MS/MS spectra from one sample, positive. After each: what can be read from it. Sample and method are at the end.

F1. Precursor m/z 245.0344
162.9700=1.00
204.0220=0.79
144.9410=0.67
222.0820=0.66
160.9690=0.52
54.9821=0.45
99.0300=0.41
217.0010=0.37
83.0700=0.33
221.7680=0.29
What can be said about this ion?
Not annotated. Retention time: 209 s.

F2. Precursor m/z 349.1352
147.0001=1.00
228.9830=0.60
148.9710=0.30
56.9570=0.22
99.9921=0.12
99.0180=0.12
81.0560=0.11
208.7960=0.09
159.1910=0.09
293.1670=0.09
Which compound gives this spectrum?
Ion formula probably C22H22O2P+. A better scan would help confirm this. Retention time: 207 s.

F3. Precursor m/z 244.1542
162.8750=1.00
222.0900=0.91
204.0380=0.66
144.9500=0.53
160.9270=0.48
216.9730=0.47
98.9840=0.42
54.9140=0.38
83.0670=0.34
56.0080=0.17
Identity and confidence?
Ion formula probably C12H22NO4+. Much of the strong signal is not assigned to this ion. Retention time: 207 s.

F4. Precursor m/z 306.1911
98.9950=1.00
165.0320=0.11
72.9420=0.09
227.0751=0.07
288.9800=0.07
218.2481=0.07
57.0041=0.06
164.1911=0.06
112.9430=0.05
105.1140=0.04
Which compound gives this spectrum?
Ion formula probably C14H28NO6+. A better scan would help confirm this. Confidence 0.80. Retention time: 206 s.
Peaks:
- 98.9950 C3HNO3+•

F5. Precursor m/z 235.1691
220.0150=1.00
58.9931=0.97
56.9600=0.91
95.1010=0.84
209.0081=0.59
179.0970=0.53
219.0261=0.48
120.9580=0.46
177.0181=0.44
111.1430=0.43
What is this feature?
Ion formula probably C15H23O2+. Much of the strong signal is not assigned to this ion. Retention time: 205 s.

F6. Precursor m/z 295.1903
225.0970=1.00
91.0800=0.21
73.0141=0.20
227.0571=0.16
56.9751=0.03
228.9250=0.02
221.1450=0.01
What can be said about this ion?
Reads as siloxane background ion. A better scan would help confirm this. Confidence 0.93. Retention time: 206 s.

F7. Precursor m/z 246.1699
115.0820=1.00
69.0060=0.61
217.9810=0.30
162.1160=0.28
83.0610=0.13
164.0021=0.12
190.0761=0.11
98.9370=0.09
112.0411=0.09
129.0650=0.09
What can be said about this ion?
Ion formula probably C12H24NO4+. A better scan would help confirm this. Much of the strong signal is not assigned to this ion. Retention time: 210 s.

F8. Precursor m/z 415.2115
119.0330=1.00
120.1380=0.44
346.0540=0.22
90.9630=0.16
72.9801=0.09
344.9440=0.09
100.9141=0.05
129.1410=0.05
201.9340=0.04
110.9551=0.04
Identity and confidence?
Ion formula probably C24H31O6+. Confidence 0.66. Retention time: 206 s.
Peaks:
- 119.0330 C4H7O4+

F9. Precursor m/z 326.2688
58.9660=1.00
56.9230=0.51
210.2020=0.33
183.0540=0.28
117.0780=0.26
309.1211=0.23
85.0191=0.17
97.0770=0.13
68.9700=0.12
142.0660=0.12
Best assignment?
Ion formula probably C19H36NO3+. A better scan would help confirm this. Much of the strong signal is not assigned to this ion. Retention time: 208 s.

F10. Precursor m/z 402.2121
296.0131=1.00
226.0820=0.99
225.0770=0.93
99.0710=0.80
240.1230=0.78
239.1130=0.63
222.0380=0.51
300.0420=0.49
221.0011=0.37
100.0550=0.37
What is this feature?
Ion formula probably C19H32NO8+. A better scan would help confirm this. Much of the strong signal is not assigned to this ion. Retention time: 210 s.

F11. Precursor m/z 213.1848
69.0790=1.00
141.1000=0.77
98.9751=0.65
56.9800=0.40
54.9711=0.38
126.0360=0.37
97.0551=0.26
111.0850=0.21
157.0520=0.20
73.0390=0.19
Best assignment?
Ion formula probably C13H25O2+. Much of the strong signal is not assigned to this ion. Retention time: 207 s.

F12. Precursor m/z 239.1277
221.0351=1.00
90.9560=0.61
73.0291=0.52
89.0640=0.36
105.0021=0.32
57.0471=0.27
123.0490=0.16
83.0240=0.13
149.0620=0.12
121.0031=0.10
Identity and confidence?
Ion formula probably C13H19O4+. Retention time: 209 s.

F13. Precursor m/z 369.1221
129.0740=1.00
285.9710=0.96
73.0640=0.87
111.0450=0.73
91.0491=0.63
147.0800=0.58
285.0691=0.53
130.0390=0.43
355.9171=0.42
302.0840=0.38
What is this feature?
Not annotated. Retention time: 209 s.

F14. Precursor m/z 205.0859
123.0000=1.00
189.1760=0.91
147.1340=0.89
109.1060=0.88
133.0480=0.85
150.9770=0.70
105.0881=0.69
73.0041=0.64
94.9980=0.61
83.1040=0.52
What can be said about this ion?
Ion formula probably C12H13O3+. Much of the strong signal is not assigned to this ion. Retention time: 205 s.

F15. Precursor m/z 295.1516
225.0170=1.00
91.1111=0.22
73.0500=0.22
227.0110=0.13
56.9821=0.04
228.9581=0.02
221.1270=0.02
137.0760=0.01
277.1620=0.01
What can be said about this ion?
Reads as siloxane background ion. A better scan would help confirm this. Confidence 0.93. Retention time: 209 s.

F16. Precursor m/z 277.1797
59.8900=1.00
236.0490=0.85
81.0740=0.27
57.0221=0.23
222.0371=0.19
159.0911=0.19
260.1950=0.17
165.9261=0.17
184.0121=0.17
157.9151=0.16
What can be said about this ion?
Ion formula probably C17H25O3+. Much of the strong signal is not assigned to this ion. Retention time: 209 s.

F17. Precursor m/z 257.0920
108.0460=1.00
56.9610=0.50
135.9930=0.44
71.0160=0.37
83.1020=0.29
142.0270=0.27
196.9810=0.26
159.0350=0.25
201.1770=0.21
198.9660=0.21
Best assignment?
Unknown. Retention time: 206 s.

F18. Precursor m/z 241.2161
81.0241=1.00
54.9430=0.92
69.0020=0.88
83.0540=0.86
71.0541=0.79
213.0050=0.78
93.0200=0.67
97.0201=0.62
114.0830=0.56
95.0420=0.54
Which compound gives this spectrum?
Ion formula probably C15H29O2+. Much of the strong signal is not assigned to this ion. Retention time: 210 s.

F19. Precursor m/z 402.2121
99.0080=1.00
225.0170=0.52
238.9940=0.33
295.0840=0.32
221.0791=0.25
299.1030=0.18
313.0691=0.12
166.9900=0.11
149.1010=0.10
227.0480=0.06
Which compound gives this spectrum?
Ion formula probably C19H32NO8+. Much of the strong signal is not assigned to this ion. Retention time: 208 s.

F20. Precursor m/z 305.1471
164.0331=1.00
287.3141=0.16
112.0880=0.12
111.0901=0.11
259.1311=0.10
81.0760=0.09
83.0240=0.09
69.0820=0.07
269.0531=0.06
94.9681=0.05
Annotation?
Ion formula probably C14H22N2NaO4+. A better scan would help confirm this. Confidence 0.75. Retention time: 206 s.
Peaks:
- 83.0240 C3H3N2O+
- 164.0331 C8H6NO3+

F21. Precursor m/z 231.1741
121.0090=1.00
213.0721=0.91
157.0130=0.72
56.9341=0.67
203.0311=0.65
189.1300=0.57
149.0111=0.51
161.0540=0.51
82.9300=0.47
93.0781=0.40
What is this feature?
No confident match or formula. Retention time: 205 s.

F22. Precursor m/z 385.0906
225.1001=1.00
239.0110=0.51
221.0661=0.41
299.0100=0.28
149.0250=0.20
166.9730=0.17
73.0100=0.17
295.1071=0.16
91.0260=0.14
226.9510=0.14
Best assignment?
Reads as siloxane background ion. A better scan would help confirm this. Confidence 0.93. Retention time: 206 s.

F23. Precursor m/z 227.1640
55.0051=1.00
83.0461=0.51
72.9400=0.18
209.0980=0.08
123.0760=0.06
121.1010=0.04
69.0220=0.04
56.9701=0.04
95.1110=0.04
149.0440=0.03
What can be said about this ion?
Composition C13H23O3+; not identified further. A better scan would help confirm this. Much of the strong signal is not assigned to this ion. Retention time: 210 s.

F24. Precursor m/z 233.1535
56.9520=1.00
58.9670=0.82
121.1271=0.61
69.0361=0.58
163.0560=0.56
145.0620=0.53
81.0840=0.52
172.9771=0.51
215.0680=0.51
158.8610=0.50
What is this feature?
Ion formula probably C15H21O2+. Much of the strong signal is not assigned to this ion. Retention time: 206 s.

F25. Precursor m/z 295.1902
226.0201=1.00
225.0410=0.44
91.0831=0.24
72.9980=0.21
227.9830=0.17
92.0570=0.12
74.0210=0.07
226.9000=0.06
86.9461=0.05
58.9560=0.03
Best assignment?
Reads as siloxane background ion. A better scan would help confirm this. Confidence 0.93. Retention time: 208 s.

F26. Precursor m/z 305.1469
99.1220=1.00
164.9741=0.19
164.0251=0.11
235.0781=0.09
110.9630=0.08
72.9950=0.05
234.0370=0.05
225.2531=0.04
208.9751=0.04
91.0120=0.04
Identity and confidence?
Ion formula probably C14H22N2NaO4+. A better scan would help confirm this. Much of the strong signal is not assigned to this ion. Retention time: 208 s.

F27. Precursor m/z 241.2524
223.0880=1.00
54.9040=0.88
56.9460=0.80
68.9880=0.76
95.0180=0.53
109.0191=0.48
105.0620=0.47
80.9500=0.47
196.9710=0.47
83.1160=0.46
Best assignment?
Unassigned. Retention time: 205 s.

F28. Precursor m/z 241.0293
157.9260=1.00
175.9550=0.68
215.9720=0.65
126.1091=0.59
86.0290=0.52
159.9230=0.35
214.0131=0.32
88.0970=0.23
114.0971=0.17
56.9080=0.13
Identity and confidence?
Ion formula probably C12H10NaO2S+. Another ion of the same compound would help confirm this. Much of the strong signal is not assigned to this ion. Retention time: 209 s.

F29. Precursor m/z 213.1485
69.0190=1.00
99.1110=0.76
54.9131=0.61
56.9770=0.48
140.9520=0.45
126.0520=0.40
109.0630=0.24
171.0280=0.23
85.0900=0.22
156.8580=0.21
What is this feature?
Unknown. Retention time: 206 s.

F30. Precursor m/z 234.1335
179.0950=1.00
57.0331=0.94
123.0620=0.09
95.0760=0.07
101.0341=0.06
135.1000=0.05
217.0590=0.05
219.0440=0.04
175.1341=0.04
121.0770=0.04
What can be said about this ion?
Ion formula probably C10H20NO5+. Retention time: 209 s.

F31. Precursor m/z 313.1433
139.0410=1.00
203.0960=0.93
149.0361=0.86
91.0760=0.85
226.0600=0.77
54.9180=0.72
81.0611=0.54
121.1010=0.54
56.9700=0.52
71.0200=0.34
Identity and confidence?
No confident match or formula. Retention time: 205 s.

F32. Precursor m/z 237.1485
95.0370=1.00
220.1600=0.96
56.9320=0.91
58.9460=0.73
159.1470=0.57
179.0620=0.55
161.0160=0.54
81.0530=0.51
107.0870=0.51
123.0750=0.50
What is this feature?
Ion formula probably C14H21O3+. Much of the strong signal is not assigned to this ion. Retention time: 210 s.

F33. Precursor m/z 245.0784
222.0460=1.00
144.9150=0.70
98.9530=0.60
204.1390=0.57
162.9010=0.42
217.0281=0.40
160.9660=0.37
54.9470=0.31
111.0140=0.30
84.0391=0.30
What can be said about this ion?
Ion formula probably C12H14NaO4+. Much of the strong signal is not assigned to this ion. Retention time: 205 s.

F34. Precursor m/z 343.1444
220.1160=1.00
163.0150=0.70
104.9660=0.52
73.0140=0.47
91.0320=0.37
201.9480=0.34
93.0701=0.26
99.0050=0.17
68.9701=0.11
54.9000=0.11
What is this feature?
No confident match or formula. Retention time: 209 s.

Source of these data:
Sample origin: Homo sapiens
Instrument: Orbitrap Eclipse
Sample: method: MS/MS in quadrupole linear ion trap; material: plasma (NIST SRM 1950 reference material)
Dataset: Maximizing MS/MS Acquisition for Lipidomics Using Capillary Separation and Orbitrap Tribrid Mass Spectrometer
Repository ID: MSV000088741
